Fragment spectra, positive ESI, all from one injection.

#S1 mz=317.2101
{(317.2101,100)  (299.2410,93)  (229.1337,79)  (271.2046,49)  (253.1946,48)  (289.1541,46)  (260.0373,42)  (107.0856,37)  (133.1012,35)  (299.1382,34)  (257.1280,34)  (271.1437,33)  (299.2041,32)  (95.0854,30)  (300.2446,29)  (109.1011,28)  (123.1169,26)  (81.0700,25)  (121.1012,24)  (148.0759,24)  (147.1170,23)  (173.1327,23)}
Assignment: Ion formula C20H29O3+; adduct and structure open. RT = 225 s.
Assigned peaks: 81.0700 = C6H9+; 95.0854 = C7H11+; 107.0856 = C8H11+; 109.1011 = C8H13+; 121.1012 = C9H13+; 123.1169 = C9H15+; 133.1012 = C10H13+; 147.1170 = C11H15+; 173.1327 = C13H17+; 253.1946 = C19H25+ (CH2O2 + H2O lost); 271.2046 = C19H27O+ (CH2O2 lost); 317.2101 = precursor

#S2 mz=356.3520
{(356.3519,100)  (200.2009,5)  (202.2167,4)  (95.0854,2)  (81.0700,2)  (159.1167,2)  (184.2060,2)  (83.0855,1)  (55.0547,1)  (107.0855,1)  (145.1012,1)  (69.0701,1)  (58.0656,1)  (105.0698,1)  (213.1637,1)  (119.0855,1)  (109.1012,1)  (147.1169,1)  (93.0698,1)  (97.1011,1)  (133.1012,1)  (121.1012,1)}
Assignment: Tentative composition C22H46NO2+. RT = 225 s.
Assigned peaks: 55.0547 = C4H7+; 58.0656 = C3H8N+; 69.0701 = C5H9+; 81.0700 = C6H9+; 83.0855 = C6H11+; 93.0698 = C7H9+; 95.0854 = C7H11+; 97.1011 = C7H13+; 105.0698 = C8H9+; 107.0855 = C8H11+; 109.1012 = C8H13+; 119.0855 = C9H11+; 121.1012 = C9H13+; 133.1012 = C10H13+; 147.1169 = C11H15+; 184.2060 = C12H26N+; 200.2009 = C12H26NO+; 202.2167 = C12H28NO+; 356.3519 = precursor

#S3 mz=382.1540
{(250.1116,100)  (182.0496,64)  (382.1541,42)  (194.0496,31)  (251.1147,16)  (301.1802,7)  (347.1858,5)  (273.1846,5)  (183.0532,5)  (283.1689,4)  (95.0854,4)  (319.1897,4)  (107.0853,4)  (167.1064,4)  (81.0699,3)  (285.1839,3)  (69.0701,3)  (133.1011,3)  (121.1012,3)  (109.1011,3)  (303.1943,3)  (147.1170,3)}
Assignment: [M+H]+ of C16H23N5O4S, probably CSc1nc(NCC=C(C)C)c2ncn(C3OC(CO)C(O)C3O)c2n1. Likely class: Purine nucleosides. RT = 225 s.
Assigned peaks: 182.0496 = C6H8N5S+; 194.0496 = C7H8N5S+; 250.1116 = C11H16N5S+ (piece *n1cnc2c(NCC=C(C)C)nc(SC)nc21); 382.1541 = precursor
Structure candidates for C16H23N5O4S [M+H]+, most likely first: CSc1nc(NCC=C(C)C)c2ncn(C3OC(CO)C(O)C3O)c2n1 (73%); not listed (27%)

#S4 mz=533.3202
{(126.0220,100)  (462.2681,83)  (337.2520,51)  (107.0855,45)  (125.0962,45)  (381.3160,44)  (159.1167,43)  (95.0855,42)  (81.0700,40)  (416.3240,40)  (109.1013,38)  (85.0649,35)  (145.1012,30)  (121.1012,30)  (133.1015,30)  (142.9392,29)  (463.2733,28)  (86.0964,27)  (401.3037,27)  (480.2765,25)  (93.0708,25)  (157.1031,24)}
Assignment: [M+NH4]+ of C26H45NO7S; probably Taurocholic acid, CC(CCC(=O)NCCS(=O)(=O)O)C1CCC2C3C(O)CC4CC(O)CCC4(C)C3CC(O)C12C or a near isomer. RT = 225 s.
Assigned peaks: 81.0700 = C6H9+; 85.0649 = C5H9O+; 86.0964 = C5H12N+; 93.0708 = C7H9+; 95.0855 = C7H11+; 107.0855 = C8H11+; 109.1013 = C8H13+; 121.1012 = C9H13+; 125.0962 = C8H13O+; 126.0220 = C2H8NO3S+; 133.1015 = C10H13+; 145.1012 = C11H13+; 159.1167 = C12H15+; 381.3160 = C24H45OS+; 401.3037 = C21H41N2O5+; 462.2681 = C26H40NO4S+ (H9NO3 lost); 480.2765 = C26H42NO5S+ (2 H2O + NH3 lost)

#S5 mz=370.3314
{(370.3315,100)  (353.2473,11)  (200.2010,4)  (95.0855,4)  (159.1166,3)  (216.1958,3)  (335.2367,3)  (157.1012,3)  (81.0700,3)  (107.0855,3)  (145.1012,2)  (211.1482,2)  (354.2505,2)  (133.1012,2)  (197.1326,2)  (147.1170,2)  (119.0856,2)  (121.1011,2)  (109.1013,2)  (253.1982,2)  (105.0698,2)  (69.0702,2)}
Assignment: Small ions: 159.1166 C12H15+, 157.1012 C12H13+, 147.1170 C11H15+, 145.1012 C11H13+, 133.1012 C10H13+, 121.1011 C9H13+, 119.0856 C9H11+, 109.1013 C8H13+, 107.0855 C8H11+, 105.0698 C8H9+, 95.0855 C7H11+, 81.0700 C6H9+, 69.0702 C5H9+. No formula scored well. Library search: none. RT = 226 s

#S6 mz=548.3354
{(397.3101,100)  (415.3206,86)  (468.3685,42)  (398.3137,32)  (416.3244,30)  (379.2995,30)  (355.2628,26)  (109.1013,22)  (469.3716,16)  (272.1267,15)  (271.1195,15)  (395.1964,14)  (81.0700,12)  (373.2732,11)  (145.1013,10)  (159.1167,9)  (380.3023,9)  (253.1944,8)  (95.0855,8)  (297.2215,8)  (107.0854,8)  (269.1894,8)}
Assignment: Neutral losses: HPO3 to 468.3685. Small ions: 159.1167 C12H15+, 145.1013 C11H13+, 109.1013 C8H13+, 107.0854 C8H11+, 95.0855 C7H11+, 81.0700 C6H9+. No formula scored well. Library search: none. RT = 226 s

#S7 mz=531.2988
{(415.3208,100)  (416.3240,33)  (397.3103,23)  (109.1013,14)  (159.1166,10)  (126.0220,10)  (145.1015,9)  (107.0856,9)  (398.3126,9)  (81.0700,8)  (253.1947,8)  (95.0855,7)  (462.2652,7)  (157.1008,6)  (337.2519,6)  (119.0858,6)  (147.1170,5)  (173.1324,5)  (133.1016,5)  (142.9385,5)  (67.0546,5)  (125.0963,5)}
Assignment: C27H47O8S+; most likely C27H46O8S as [M+H]+. No structure assigned. RT = 226 s

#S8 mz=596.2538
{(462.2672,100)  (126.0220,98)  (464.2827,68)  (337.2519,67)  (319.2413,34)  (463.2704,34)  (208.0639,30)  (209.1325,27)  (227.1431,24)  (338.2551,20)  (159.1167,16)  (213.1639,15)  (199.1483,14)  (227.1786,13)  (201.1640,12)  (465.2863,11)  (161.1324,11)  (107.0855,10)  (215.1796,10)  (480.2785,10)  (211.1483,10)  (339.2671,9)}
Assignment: [M+H]+ of C26H45NO10S2; a weak lead is 3-Sulfocholyltaurine, CC(CCC(=O)NCCS(=O)(=O)O)C1CCC2C3C(O)CC4CC(OS(=O)(=O)O)CCC4(C)C3CC(O)C12C or something close to it. Likely class: Steroids and steroid derivatives. RT = 227 s.
Assigned peaks: 107.0855 = C8H11+; 126.0220 = C2H8NO3S+; 159.1167 = C12H15+; 161.1324 = C12H17+; 199.1483 = C15H19+; 201.1640 = C15H21+; 208.0639 = C7H14NO4S+; 209.1325 = C16H17+; 211.1483 = C16H19+; 213.1639 = C16H21+; 215.1796 = C16H23+; 227.1431 = C16H19O+; 227.1786 = C17H23+; 319.2413 = C24H31+; 337.2519 = C24H33O+; 339.2671 = C24H35O+; 462.2672 = C22H40NO9+; 464.2827 = C22H42NO9+
Structure candidates for C26H45NO10S2 [M+H]+, most likely first: 3-Sulfocholyltaurine, CC(CCC(=O)NCCS(=O)(=O)O)C1CCC2C3C(O)CC4CC(OS(=O)(=O)O)CCC4(C)C3CC(O)C12C (18%); CC(CCC(=O)NCCS(=O)(=O)O)C1CCC2C3C(OS(=O)(=O)O)CC4CC(O)CCC4(C)C3CC(O)C12C (9%); CC(CCC(=O)NCCS(=O)(=O)O)C1CCC2C3C(OS(=O)(=O)O)C(O)C4CC(O)CCC4(C)C3CCC12C (5%); not listed (68%)

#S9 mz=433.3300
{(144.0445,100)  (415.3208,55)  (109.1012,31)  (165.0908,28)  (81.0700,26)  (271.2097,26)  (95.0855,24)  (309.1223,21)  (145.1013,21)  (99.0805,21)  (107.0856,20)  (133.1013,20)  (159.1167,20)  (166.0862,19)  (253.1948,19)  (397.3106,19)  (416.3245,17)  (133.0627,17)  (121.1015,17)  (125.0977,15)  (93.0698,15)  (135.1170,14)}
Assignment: Ion formula C27H45O4+; adduct and structure open. RT = 227 s.
Assigned peaks: 81.0700 = C6H9+; 93.0698 = C7H9+; 95.0855 = C7H11+; 99.0805 = C6H11O+; 107.0856 = C8H11+; 109.1012 = C8H13+; 121.1015 = C9H13+; 133.1013 = C10H13+; 135.1170 = C10H15+; 145.1013 = C11H13+; 159.1167 = C12H15+; 165.0908 = C10H13O2+; 397.3106 = C27H41O2+ (2 H2O lost); 415.3208 = C27H43O3+ (H2O lost)

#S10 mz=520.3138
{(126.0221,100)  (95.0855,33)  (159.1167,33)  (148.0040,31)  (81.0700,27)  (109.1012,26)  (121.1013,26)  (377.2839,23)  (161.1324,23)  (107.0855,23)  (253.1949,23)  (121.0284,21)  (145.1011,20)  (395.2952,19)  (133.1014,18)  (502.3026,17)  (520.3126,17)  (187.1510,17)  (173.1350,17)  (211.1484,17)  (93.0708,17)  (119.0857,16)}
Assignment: Neutral losses: H2O to 502.3026. Small ions: 161.1324 C12H17+, 159.1167 C12H15+, 145.1011 C11H13+, 133.1014 C10H13+, 121.1013 C9H13+, 119.0857 C9H11+, 109.1012 C8H13+, 107.0855 C8H11+, 95.0855 C7H11+, 93.0708 C7H9+, 81.0700 C6H9+. No formula scored well. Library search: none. RT = 228 s

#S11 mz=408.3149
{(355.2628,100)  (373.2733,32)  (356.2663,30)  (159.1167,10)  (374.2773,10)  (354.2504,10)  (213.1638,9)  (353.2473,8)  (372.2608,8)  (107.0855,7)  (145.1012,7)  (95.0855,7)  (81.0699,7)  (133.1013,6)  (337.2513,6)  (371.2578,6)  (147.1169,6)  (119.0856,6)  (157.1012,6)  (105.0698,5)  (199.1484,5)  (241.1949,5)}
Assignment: Small ions: 159.1167 C12H15+, 157.1012 C12H13+, 147.1169 C11H15+, 145.1012 C11H13+, 133.1013 C10H13+, 119.0856 C9H11+, 107.0855 C8H11+, 105.0698 C8H9+, 95.0855 C7H11+, 81.0699 C6H9+. No formula scored well. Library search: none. RT = 228 s

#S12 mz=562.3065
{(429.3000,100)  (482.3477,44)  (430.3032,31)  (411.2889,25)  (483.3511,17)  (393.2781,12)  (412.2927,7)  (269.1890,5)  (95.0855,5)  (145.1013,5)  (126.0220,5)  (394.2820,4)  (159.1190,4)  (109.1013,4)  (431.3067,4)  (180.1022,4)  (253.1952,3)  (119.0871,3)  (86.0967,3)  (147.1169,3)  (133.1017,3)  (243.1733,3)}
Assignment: Tentative composition C27H48NO9S+. A better scan would help confirm this. RT = 229 s

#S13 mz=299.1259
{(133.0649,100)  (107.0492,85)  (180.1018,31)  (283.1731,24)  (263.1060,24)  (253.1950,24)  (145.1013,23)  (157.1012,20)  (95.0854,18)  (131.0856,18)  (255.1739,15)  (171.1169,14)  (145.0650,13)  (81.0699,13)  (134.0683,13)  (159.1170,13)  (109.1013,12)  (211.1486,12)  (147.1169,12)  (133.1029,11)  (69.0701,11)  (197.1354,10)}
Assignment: [M+H]+ of C18H18O4, probably Enterolactone, O=C1OCC(Cc2cccc(O)c2)C1Cc1cccc(O)c1. Likely class: Furanoid lignans. RT = 229 s.
Assigned peaks: 69.0701 = C5H9+; 81.0699 = C6H9+; 95.0854 = C7H11+; 107.0492 = C7H7O+ (piece *Cc1cccc(O)c1); 109.1013 = C8H13+; 131.0856 = C10H11+; 133.0649 = C9H9O+; 145.0650 = C10H9O+; 145.1013 = C11H13+; 147.1169 = C11H15+; 157.1012 = C12H13+; 159.1170 = C12H15+; 171.1169 = C13H15+; 211.1486 = C16H19+ (C2O4 lost); 263.1060 = C18H15O2+ (2 H2O lost)
Structure candidates for C18H18O4 [M+H]+, most likely first: Enterolactone, O=C1OCC(Cc2cccc(O)c2)C1Cc1cccc(O)c1 (74%); 4,5-bis[(3-hydroxyphenyl)methyl]oxolan-3-one, O=C1COC(Cc2cccc(O)c2)C1Cc1cccc(O)c1 (4%); not listed (22%)

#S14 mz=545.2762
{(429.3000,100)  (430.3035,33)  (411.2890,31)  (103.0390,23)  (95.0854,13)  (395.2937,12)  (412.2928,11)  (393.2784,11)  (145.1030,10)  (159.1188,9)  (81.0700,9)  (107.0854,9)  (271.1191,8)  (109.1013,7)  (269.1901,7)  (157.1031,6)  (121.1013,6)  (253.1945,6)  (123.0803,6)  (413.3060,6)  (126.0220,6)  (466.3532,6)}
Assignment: Small ions: 121.1013 C9H13+, 109.1013 C8H13+, 107.0854 C8H11+, 103.0390 C4H7O3+, 95.0854 C7H11+, 81.0700 C6H9+. No formula scored well. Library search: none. RT = 230 s

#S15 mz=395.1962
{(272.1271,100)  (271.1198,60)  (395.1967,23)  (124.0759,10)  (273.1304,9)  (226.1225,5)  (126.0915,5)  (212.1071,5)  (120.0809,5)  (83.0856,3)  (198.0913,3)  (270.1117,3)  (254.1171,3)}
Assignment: Tentative composition C23H27N2O4+. RT = 232 s.
Assigned peaks: 120.0809 = C8H10N+; 124.0759 = C7H10NO+; 126.0915 = C7H12NO+; 212.1071 = C14H14NO+; 226.1225 = C15H16NO+; 271.1198 = C16H17NO3+•; 272.1271 = C16H18NO3+; 395.1967 = precursor

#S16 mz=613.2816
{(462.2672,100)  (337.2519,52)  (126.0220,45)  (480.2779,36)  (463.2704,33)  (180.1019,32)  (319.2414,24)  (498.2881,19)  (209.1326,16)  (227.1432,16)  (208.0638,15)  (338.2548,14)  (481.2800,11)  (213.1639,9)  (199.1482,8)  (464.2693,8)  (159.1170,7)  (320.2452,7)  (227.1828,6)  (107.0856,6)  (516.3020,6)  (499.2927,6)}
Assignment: [M+NH4]+ of C26H45NO10S2; a weak lead is 3-Sulfocholyltaurine, CC(CCC(=O)NCCS(=O)(=O)O)C1CCC2C3C(O)CC4CC(OS(=O)(=O)O)CCC4(C)C3CC(O)C12C or something close to it. RT = 233 s.
Assigned peaks: 107.0856 = C8H11+; 126.0220 = C2H8NO3S+; 159.1170 = C12H15+; 180.1019 = C10H14NO2+; 199.1482 = C15H19+; 208.0638 = C7H14NO4S+; 213.1639 = C16H21+; 227.1432 = C16H19O+; 227.1828 = C14H27S+; 462.2672 = C22H40NO9+; 480.2779 = C22H42NO10+; 516.3020 = C26H46NO7S+ (H3NO3S lost)
Structure candidates for C26H45NO10S2 [M+NH4]+, most likely first: 3-Sulfocholyltaurine, CC(CCC(=O)NCCS(=O)(=O)O)C1CCC2C3C(O)CC4CC(OS(=O)(=O)O)CCC4(C)C3CC(O)C12C (28%); CC(CCC(=O)NCCS(=O)(=O)O)C1CCC2C3C(OS(=O)(=O)O)CC4CC(O)CCC4(C)C3CC(O)C12C (14%); CC(CCC(=O)NCCS(=O)(=O)O)C1CCC2C3C(O)CC4CC(O)CCC4(C)C3CC(OS(=O)(=O)O)C12C (in silico) (3%); not listed (55%)

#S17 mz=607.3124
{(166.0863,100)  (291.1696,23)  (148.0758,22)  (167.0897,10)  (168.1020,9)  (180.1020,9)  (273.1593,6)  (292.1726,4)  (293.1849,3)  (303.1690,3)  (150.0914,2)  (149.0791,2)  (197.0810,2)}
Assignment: Tentative composition C33H43N4O7+. Likely class: Tetrapyrroles and derivatives. RT = 233 s.
Assigned peaks: 148.0758 = C9H10NO+; 166.0863 = C9H12NO2+; 168.1020 = C9H14NO2+; 180.1020 = C10H14NO2+; 273.1593 = C16H21N2O2+; 291.1696 = C16H23N2O3+

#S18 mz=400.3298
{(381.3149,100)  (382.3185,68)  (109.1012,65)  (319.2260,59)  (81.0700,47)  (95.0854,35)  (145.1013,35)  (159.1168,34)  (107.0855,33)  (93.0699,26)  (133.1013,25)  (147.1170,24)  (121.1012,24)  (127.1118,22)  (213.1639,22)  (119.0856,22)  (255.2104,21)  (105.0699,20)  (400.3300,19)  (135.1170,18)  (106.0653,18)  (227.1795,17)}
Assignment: Ion formula C27H43O2+; adduct and structure open. Likely class: Steroids and steroid derivatives. What was isolated is the M+1 isotope of that ion. RT = 235 s

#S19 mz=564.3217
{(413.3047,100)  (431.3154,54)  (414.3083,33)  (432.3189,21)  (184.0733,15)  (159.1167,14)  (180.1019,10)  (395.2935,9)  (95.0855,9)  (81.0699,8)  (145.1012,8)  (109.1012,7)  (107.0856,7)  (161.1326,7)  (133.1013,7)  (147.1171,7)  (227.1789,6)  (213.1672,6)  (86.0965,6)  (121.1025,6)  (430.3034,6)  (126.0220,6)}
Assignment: C27H50NO9S+; most likely C27H46O9S as [M+NH4]+. No structure assigned. RT = 236 s

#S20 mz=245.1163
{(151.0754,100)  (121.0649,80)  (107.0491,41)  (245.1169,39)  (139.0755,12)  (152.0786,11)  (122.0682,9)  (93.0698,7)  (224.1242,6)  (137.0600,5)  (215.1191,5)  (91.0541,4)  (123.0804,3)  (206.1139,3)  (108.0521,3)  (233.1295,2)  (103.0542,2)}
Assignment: [M+H]+ of C15H16O3; probably Batatasin IV, COc1cc(O)cc(CCc2ccccc2O)c1 or a near isomer. Likely class: Stilbenes. RT = 238 s.
Assigned peaks: 93.0698 = C7H9+; 107.0491 = C7H7O+; 121.0649 = C8H9O+; 137.0600 = C8H9O2+; 139.0755 = C8H11O2+; 151.0754 = C9H11O2+ (C6H6O lost); 245.1169 = precursor
Structure candidates for C15H16O3 [M+H]+, most likely first: Batatasin IV, COc1cc(O)cc(CCc2ccccc2O)c1 (42%); COc1cc(O)cc(CCc2ccc(O)cc2)c1 (23%); batatasin III, COc1cc(O)cc(CCc2cccc(O)c2)c1 (9%); not listed (26%)

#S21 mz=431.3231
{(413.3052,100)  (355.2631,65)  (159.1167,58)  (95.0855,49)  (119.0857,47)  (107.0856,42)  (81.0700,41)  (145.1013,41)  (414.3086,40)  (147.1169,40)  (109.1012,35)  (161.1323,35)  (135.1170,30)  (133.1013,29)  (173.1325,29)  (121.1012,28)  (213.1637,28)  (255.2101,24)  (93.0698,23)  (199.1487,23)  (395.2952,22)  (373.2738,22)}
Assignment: Small ions: 173.1325 C13H17+, 161.1323 C12H17+, 159.1167 C12H15+, 147.1169 C11H15+, 145.1013 C11H13+, 135.1170 C10H15+, 133.1013 C10H13+, 121.1012 C9H13+, 119.0857 C9H11+, 109.1012 C8H13+, 107.0856 C8H11+, 95.0855 C7H11+, 93.0698 C7H9+, 81.0700 C6H9+. No formula scored well. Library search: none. RT = 238 s

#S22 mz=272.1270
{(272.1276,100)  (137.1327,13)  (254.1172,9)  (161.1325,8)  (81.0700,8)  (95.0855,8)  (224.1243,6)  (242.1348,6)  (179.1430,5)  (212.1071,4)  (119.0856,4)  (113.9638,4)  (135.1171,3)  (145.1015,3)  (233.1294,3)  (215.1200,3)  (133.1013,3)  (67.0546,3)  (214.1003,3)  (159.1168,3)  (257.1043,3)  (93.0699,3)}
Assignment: Tentative composition C16H18NO3+. RT = 239 s.
Assigned peaks: 67.0546 = C5H7+; 81.0700 = C6H9+; 93.0699 = C7H9+; 95.0855 = C7H11+; 119.0856 = C9H11+; 133.1013 = C10H13+; 135.1171 = C10H15+; 145.1015 = C11H13+; 159.1168 = C12H15+; 212.1071 = C14H14NO+ (C2H4O2 lost); 214.1003 = C14H14O2+•; 254.1172 = C16H16NO2+ (H2O lost); 257.1043 = C15H15NO3+•; 272.1276 = precursor

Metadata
Sample origin: Mus musculus
Instrument: Q-Exactive
Preparation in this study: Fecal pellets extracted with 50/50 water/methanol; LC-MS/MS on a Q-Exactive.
Genotype: LDLR knockout
Cage: 10
Material: feces
Treatment: intermittent hypoxia (IHH)
Time: collection 4
Setting: In chamber
Dose: 4 weeks
Extract: 50/50 water/methanol
Medium: high-fat diet
Latitude and longitude as deposited: 32.84 N, 117.26 W
Data set: Mouse Fecal Metabolites
Tags: Mouse, Fecal, Feces
Accession: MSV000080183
